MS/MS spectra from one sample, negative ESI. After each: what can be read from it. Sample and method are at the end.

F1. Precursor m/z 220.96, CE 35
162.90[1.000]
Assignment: Ion formula probably C8H5Cl2O3-. The selected precursor is its M+2 isotope peak. RT = 12.5 min

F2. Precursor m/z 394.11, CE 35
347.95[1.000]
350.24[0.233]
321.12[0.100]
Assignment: Ion formula probably C17H20N3O6S-. This ion alone may not settle the call. RT = 12.5 min

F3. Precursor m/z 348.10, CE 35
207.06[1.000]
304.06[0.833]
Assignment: [M-H]- of C16H19N3O4S; a weak lead is Ampicillin, CC1(C)SC2C(NC(=O)C(N)c3ccccc3)C(=O)N2C1C(=O)O or something close to it. A better scan would help confirm this. RT = 12.5 min.
Possible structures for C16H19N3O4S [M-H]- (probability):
Ampicillin, CC1(C)SC2C(NC(=O)C(N)c3ccccc3)C(=O)N2C1C(=O)O 68%
Penicillin T, CC1(C)SC2C(NC(=O)Cc3ccc(N)cc3)C(=O)N2C1C(=O)O 3%
other 29%

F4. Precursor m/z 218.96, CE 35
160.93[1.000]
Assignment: Ion formula probably C8H5Cl2O3-. RT = 12.5 min

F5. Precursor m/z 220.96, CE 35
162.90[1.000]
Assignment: Ion formula probably C8H5Cl2O3-. The selected precursor is its M+2 isotope peak. RT = 12.5 min

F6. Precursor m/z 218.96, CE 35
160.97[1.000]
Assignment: Ion formula probably C8H5Cl2O3-. RT = 12.5 min

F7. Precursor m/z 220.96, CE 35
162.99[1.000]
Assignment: Ion formula probably C8H5Cl2O3-. The selected precursor is its M+2 isotope peak. RT = 12.6 min

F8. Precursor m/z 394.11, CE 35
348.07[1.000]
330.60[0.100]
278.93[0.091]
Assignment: Ion formula probably C17H20N3O6S-. This ion alone may not settle the call. RT = 12.6 min

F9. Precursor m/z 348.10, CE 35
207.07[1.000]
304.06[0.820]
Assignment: Ion formula probably C16H18N3O4S-. A better scan would help confirm this. RT = 12.6 min

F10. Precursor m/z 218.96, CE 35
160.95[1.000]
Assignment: Ion formula probably C8H5Cl2O3-. RT = 12.6 min

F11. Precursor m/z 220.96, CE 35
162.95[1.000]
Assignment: Ion formula C8H5Cl2O3-; adduct and structure open. The selected precursor is its M+2 isotope peak. RT = 12.6 min

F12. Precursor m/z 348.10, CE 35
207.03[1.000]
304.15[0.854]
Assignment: [M-H]- of C16H19N3O4S; a weak lead is Ampicillin, CC1(C)SC2C(NC(=O)C(N)c3ccccc3)C(=O)N2C1C(=O)O or something close to it. A better scan would help confirm this. RT = 12.6 min.
Possible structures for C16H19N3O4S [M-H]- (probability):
Ampicillin, CC1(C)SC2C(NC(=O)C(N)c3ccccc3)C(=O)N2C1C(=O)O 68%
Penicillin T, CC1(C)SC2C(NC(=O)Cc3ccc(N)cc3)C(=O)N2C1C(=O)O 3%
other 29%

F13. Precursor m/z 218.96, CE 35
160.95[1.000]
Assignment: Ion formula probably C8H5Cl2O3-. A better scan would help confirm this. RT = 12.6 min

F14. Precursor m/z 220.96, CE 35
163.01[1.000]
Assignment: Ion formula C8H5Cl2O3-; adduct and structure open. The selected precursor is its M+2 isotope peak. RT = 12.6 min

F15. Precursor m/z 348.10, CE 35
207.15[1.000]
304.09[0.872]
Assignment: Ion formula probably C16H18N3O4S-. A better scan would help confirm this. RT = 12.6 min

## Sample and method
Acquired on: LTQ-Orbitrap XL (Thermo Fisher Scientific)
Sample: blank injection
Title: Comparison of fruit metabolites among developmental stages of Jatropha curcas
